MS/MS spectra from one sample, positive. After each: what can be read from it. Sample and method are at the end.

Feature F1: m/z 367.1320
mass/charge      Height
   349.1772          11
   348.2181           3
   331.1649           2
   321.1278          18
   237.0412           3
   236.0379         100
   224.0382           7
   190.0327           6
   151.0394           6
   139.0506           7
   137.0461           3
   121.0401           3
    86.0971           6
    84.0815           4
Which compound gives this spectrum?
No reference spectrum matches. Candidate ion formulas, none certain: C17H23N2O5S+ 0.62. Top candidate: [M+H]+ of C17H22N2O5S. Under C17H23N2O5S+: fragments: 321.1278 C16H21N2O3S+, 236.0379 C11H10NO3S+, 224.0382 C10H10NO3S+, 190.0327 C10H8NOS+, 151.0394 C8H7O3+, 139.0506 C6H7N2O2+, 86.0971 C5H12N+. Precursor loses CH2O2 to 321.1278. RT 592 s.

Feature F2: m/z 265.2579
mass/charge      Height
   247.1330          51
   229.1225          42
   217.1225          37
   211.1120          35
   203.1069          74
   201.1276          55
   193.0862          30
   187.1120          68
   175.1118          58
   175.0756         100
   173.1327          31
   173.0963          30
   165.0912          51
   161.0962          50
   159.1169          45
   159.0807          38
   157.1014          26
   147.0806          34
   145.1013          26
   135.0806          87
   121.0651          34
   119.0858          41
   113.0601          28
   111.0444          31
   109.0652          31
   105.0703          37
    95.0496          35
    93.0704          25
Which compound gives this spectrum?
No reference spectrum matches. No formula scored well. RT 594 s.

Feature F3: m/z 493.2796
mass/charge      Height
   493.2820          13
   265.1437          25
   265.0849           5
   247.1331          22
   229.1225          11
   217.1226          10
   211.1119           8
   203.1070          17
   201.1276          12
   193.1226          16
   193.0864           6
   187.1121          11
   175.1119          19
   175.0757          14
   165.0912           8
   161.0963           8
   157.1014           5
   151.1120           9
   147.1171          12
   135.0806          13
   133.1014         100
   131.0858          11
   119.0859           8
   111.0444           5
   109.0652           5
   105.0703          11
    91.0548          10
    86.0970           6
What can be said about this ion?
Tentative composition C27H41O8+. RT 592 s.
Fragment ions: 91.0548 C7H7+; 105.0703 C8H9+; 109.0652 C7H9O+; 111.0444 C6H7O2+; 119.0859 C9H11+; 131.0858 C10H11+; 133.1014 C10H13+; 135.0806 C9H11O+; 147.1171 C11H15+; 151.1120 C10H15O+; 157.1014 C12H13+; 161.0963 C11H13O+; 165.0912 C10H13O2+; 175.0757 C11H11O2+; 175.1119 C12H15O+; 187.1121 C13H15O+; 193.0864 C11H13O3+; 193.1226 C12H17O2+; 201.1276 C14H17O+; 203.1070 C13H15O2+; 211.1119 C15H15O+; 217.1226 C14H17O2+; 229.1225 C15H17O2+; 247.1331 C15H19O3+; 265.1437 C15H21O4+; 493.2820 C27H41O8+ (precursor)

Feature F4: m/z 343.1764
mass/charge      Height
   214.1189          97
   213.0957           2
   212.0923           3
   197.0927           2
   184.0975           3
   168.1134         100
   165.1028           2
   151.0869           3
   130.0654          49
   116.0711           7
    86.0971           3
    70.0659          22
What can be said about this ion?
Likely formula C18H22N4O3 ([M+H]+, ion C18H23N4O3+). RT 596 s.
Fragment ions: 70.0659 C4H8N+; 116.0711 C5H10NO2+; 130.0654 C9H8N+; 168.1134 C8H14N3O+; 214.1189 C9H16N3O3+

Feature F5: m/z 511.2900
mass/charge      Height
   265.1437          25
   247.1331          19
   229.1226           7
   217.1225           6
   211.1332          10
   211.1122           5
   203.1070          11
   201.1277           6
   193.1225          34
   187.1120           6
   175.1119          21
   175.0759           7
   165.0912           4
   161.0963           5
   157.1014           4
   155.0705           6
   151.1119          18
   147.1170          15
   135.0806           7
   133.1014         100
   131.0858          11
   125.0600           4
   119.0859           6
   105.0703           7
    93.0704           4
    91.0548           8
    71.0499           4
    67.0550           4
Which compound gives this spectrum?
Tentative composition C27H43O9+. RT 592 s.
Fragment ions: 71.0499 C4H7O+; 91.0548 C7H7+; 105.0703 C8H9+; 119.0859 C9H11+; 125.0600 C7H9O2+; 131.0858 C10H11+; 133.1014 C10H13+; 135.0806 C9H11O+; 147.1170 C11H15+; 151.1119 C10H15O+; 155.0705 C8H11O3+; 161.0963 C11H13O+; 165.0912 C10H13O2+; 175.0759 C11H11O2+; 175.1119 C12H15O+; 187.1120 C13H15O+; 193.1225 C12H17O2+; 201.1277 C14H17O+; 203.1070 C13H15O2+; 211.1122 C15H15O+; 211.1332 C12H19O3+; 217.1225 C14H17O2+; 229.1226 C15H17O2+; 247.1331 C15H19O3+; 265.1437 C15H21O4+

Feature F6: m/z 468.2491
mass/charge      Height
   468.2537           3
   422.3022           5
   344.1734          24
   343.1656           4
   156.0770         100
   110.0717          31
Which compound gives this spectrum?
Tentative composition C26H34N3O5+. This spectrum alone may not be enough to confirm it. RT 597 s.
Fragment ions: 110.0717 C5H8N3+; 156.0770 C6H10N3O2+; 344.1734 C19H24N2O4+•; 468.2537 C26H34N3O5+ (precursor)

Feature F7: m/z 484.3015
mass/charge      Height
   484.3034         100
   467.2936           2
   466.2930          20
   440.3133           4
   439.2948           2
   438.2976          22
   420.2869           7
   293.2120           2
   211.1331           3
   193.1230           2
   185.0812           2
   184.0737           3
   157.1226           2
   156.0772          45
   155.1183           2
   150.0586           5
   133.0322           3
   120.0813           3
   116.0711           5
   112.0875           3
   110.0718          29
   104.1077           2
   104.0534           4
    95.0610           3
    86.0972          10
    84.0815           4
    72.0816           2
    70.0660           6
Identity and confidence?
Tentative composition C24H42N3O7+. Another ion of the same compound would help confirm this. RT 595 s.
Fragment ions: 70.0660 C4H8N+; 84.0815 C5H10N+; 86.0972 C5H12N+; 95.0610 C5H7N2+; 110.0718 C5H8N3+; 112.0875 C5H10N3+; 116.0711 C5H10NO2+; 120.0813 C8H10N+; 156.0772 C6H10N3O2+; 157.1226 C9H17O2+; 185.0812 C9H13O4+; 193.1230 C12H17O2+; 211.1331 C12H19O3+; 293.2120 C18H29O3+; 420.2869 C23H38N3O4+ loss of CH2O2 + H2O; 438.2976 C23H40N3O5+ loss of CH2O2; 440.3133 C23H42N3O5+ loss of CO2; 466.2930 C24H40N3O6+ loss of H2O; 484.3034 C24H42N3O7+ (precursor)

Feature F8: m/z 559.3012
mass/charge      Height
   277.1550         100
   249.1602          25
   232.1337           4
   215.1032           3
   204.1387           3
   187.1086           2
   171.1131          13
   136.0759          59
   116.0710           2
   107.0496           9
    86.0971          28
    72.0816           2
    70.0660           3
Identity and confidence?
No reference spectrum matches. Candidate ion formulas, none certain: C30H43N2O8+ 0.20. Fragments with one fitting formula: 107.0496 C7H7O+, 86.0971 C5H12N+. Commonly read as 86.0971 (leucine or isoleucine immonium), though other structures fit. RT 597 s.

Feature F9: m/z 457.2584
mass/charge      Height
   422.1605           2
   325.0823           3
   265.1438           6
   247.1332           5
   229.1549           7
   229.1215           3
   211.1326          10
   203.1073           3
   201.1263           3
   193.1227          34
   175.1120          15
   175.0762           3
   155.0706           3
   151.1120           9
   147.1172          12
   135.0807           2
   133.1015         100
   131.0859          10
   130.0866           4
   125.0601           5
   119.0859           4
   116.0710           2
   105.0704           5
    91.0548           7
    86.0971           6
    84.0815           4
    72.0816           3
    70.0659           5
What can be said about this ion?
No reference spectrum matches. No formula scored well. Fragments with one fitting formula: 147.1172 C11H15+, 133.1015 C10H13+, 131.0859 C10H11+, 105.0704 C8H9+, 91.0548 C7H7+, 86.0971 C5H12N+. RT 593 s.

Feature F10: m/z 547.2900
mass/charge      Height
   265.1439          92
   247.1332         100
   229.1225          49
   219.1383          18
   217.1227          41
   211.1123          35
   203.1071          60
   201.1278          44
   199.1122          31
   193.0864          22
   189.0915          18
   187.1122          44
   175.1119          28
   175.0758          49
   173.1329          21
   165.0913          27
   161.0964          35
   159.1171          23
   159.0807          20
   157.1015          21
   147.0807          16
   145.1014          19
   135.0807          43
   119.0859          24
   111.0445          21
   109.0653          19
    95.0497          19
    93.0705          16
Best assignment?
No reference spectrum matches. Candidate ion formulas, none certain: C30H43O9+ 0.70. Top candidate: [M+H]+ of C30H42O9. Under C30H43O9+: fragment formulas: 265.1439 C15H21O4+, 247.1332 C15H19O3+, 229.1225 C15H17O2+, 219.1383 C14H19O2+, 217.1227 C14H17O2+, 211.1123 C15H15O+, 203.1071 C13H15O2+, 201.1278 C14H17O+, 199.1122 C14H15O+, 193.0864 C11H13O3+, 189.0915 C12H13O2+, 187.1122 C13H15O+, 175.1119 C12H15O+, 175.0758 C11H11O2+, 173.1329 C13H17+, 165.0913 C10H13O2+, 161.0964 C11H13O+, 159.1171 C12H15+, 159.0807 C11H11O+, 157.1015 C12H13+, 147.0807 C10H11O+, 145.1014 C11H13+, 135.0807 C9H11O+, 119.0859 C9H11+, 111.0445 C6H7O2+, 109.0653 C7H9O+, 95.0497 C6H7O+, 93.0705 C7H9+. RT 593 s.

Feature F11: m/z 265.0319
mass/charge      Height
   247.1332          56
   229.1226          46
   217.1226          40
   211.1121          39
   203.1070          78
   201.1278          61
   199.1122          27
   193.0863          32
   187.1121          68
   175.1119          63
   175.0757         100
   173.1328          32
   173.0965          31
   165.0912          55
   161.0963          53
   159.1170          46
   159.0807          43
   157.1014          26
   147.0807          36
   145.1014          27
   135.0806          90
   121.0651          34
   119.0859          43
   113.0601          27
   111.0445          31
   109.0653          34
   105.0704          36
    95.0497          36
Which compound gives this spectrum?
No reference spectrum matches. No formula scored well. Fragments with one fitting formula: 113.0601 C6H9O2+, 111.0445 C6H7O2+, 109.0653 C7H9O+, 95.0497 C6H7O+. RT 594 s.

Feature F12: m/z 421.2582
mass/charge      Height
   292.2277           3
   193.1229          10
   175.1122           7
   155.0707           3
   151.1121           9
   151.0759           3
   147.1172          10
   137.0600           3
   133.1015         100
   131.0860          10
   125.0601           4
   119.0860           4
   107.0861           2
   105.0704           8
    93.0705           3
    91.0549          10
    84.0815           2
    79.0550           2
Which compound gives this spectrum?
Tentative composition C24H37O6+. RT 591 s.
Ranked candidates for C12H18O3 [2M+H]+: Jasmonic acid, CCC=CCC1C(=O)CCC1CC(=O)O, p=30%; not listed, p=70%
Fragment ions: 91.0549 C7H7+; 105.0704 C8H9+; 125.0601 C7H9O2+; 131.0860 C10H11+; 133.1015 C10H13+; 147.1172 C11H15+; 151.1121 C10H15O+; 175.1122 C12H15O+; 193.1229 C12H17O2+

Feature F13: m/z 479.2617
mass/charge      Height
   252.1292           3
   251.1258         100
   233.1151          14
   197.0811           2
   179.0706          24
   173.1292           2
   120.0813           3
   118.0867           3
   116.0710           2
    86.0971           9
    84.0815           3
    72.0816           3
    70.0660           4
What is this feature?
Tentative composition C24H40NaO8+. Another ion of the same compound would help confirm this. RT 592 s.
Fragment ions: 179.0706 C10H11O3+; 233.1151 C12H18NaO3+; 251.1258 C12H20NaO4+

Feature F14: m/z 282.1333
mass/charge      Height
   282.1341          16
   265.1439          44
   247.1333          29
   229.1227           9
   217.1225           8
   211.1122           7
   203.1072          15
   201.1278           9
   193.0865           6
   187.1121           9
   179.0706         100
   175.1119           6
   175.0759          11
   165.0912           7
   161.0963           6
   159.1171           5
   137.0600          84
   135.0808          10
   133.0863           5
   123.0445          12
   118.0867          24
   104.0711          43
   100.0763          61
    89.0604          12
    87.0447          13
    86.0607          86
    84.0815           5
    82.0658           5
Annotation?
Tentative composition C14H20NO5+. RT 595 s.
Fragment ions: 82.0658 C5H8N+; 84.0815 C5H10N+; 86.0607 C4H8NO+; 87.0447 C4H7O2+; 89.0604 C4H9O2+; 100.0763 C5H10NO+; 104.0711 C4H10NO2+; 118.0867 C5H12NO2+; 123.0445 C7H7O2+; 133.0863 C6H13O3+; 135.0808 C9H11O+; 137.0600 C8H9O2+; 159.1171 C12H15+; 161.0963 C11H13O+; 165.0912 C10H13O2+; 175.0759 C11H11O2+; 175.1119 C12H15O+; 179.0706 C10H11O3+; 187.1121 C13H15O+ loss of CH5NO4; 193.0865 C11H13O3+ loss of C3H7NO2; 203.1072 C13H15O2+ loss of CH5NO3; 282.1341 C14H20NO5+ (precursor)

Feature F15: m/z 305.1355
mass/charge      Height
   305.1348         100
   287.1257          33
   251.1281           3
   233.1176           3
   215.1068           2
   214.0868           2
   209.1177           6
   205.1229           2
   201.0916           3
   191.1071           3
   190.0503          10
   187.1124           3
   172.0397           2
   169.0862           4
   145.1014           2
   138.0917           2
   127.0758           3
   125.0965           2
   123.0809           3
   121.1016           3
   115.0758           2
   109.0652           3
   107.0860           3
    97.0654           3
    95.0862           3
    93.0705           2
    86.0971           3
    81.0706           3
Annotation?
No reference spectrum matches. No formula scored well. Precursor loses H2O to 287.1257. Fragments with one fitting formula: 145.1014 C11H13+, 127.0758 C7H11O2+, 123.0809 C8H11O+, 121.1016 C9H13+, 115.0758 C6H11O2+, 109.0652 C7H9O+, 107.0860 C8H11+, 97.0654 C6H9O+, 95.0862 C7H11+, 93.0705 C7H9+, 86.0971 C5H12N+, 81.0706 C6H9+. RT 593 s.

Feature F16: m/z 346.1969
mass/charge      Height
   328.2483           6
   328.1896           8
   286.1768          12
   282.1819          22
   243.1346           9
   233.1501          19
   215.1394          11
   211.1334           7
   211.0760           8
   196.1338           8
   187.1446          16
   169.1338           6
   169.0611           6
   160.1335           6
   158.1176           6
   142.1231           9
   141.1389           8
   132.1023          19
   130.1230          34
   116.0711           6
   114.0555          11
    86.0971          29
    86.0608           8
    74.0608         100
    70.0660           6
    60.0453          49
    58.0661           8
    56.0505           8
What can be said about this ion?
Likely formula C15H27N3O6 ([M+H]+, ion C15H28N3O6+). RT 597 s.
Fragment ions: 56.0505 C3H6N+; 58.0661 C3H8N+; 60.0453 C2H6NO+; 70.0660 C4H8N+; 74.0608 C3H8NO+; 86.0608 C4H8NO+; 86.0971 C5H12N+; 114.0555 C5H8NO2+; 116.0711 C5H10NO2+; 130.1230 C7H16NO+; 132.1023 C6H14NO2+; 141.1389 C8H17N2+; 142.1231 C8H16NO+; 158.1176 C8H16NO2+; 160.1335 C8H18NO2+; 169.0611 C7H9N2O3+; 169.1338 C9H17N2O+; 187.1446 C9H19N2O2+; 196.1338 C11H18NO2+; 211.1334 C12H19O3+; 215.1394 C10H19N2O3+; 233.1501 C10H21N2O4+; 243.1346 C11H19N2O4+; 282.1819 C14H24N3O3+ loss of CH2O2 + H2O; 286.1768 C13H24N3O4+ loss of C2H4O2; 328.1896 C15H26N3O5+ loss of H2O

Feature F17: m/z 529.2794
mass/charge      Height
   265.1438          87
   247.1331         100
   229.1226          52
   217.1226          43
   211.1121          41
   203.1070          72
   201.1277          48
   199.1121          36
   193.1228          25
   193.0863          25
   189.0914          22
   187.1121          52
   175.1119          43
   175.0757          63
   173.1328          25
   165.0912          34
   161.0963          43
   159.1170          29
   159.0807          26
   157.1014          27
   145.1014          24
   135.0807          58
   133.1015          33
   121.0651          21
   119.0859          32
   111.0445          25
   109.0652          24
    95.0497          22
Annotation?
Tentative composition C30H41O8+. RT 593 s.
Fragment ions: 95.0497 C6H7O+; 109.0652 C7H9O+; 111.0445 C6H7O2+; 119.0859 C9H11+; 121.0651 C8H9O+; 133.1015 C10H13+; 135.0807 C9H11O+; 145.1014 C11H13+; 157.1014 C12H13+; 159.0807 C11H11O+; 159.1170 C12H15+; 161.0963 C11H13O+; 165.0912 C10H13O2+; 173.1328 C13H17+; 175.0757 C11H11O2+; 175.1119 C12H15O+; 187.1121 C13H15O+; 189.0914 C12H13O2+; 193.0863 C11H13O3+; 193.1228 C12H17O2+; 199.1121 C14H15O+; 201.1277 C14H17O+; 203.1070 C13H15O2+; 211.1121 C15H15O+; 217.1226 C14H17O2+; 229.1226 C15H17O2+; 247.1331 C15H19O3+; 265.1438 C15H21O4+

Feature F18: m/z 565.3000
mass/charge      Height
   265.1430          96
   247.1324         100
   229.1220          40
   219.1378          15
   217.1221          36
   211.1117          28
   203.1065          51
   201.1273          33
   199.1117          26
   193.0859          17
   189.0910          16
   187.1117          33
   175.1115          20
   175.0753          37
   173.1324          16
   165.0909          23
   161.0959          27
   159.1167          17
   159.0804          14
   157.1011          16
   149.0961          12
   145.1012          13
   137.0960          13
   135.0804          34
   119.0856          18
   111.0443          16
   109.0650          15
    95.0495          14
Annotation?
Tentative composition C30H45O10+. RT 593 s.
Fragment ions: 95.0495 C6H7O+; 109.0650 C7H9O+; 111.0443 C6H7O2+; 119.0856 C9H11+; 135.0804 C9H11O+; 137.0960 C9H13O+; 145.1012 C11H13+; 149.0961 C10H13O+; 157.1011 C12H13+; 159.0804 C11H11O+; 159.1167 C12H15+; 161.0959 C11H13O+; 165.0909 C10H13O2+; 173.1324 C13H17+; 175.0753 C11H11O2+; 187.1117 C13H15O+; 189.0910 C12H13O2+; 193.0859 C11H13O3+; 199.1117 C14H15O+; 201.1273 C14H17O+; 211.1117 C15H15O+

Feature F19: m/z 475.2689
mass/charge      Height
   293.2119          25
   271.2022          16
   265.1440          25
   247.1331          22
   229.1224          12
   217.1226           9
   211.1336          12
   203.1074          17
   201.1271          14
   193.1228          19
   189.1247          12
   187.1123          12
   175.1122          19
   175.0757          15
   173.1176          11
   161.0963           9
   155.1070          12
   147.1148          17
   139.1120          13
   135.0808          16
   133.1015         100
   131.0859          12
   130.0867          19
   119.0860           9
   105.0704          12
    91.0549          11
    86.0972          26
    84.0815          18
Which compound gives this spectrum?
Tentative composition C28H35N4O3+. Another ion of the same compound would help confirm this. RT 594 s.
Fragment ions: 84.0815 C5H10N+; 86.0972 C5H12N+; 91.0549 C7H7+; 105.0704 C8H9+; 119.0860 C9H11+; 130.0867 C6H12NO2+; 131.0859 C10H11+; 133.1015 C10H13+; 135.0808 C9H11O+; 139.1120 C9H15O+; 155.1070 C9H15O2+; 161.0963 C11H13O+; 173.1176 C9H17O3+; 175.0757 C11H11O2+; 175.1122 C12H15O+; 187.1123 C13H15O+; 189.1247 C8H17N2O3+; 193.1228 C12H17O2+; 201.1271 C12H15N3+•; 203.1074 C13H15O2+; 211.1336 C12H19O3+; 217.1226 C14H17O2+; 247.1331 C15H19O3+; 265.1440 C13H19N3O3+•; 271.2022 C14H27N2O3+; 293.2119 C18H29O3+

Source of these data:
Organism: Mus musculus
Acquired on: Q-Exactive
Study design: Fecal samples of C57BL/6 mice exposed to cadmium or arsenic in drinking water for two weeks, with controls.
Strain: C57BL/6
Medium: drinking water
Material: feces
Time: 2 weeks exposure
Method: nanoLC Q-Exactive positive DDA
Data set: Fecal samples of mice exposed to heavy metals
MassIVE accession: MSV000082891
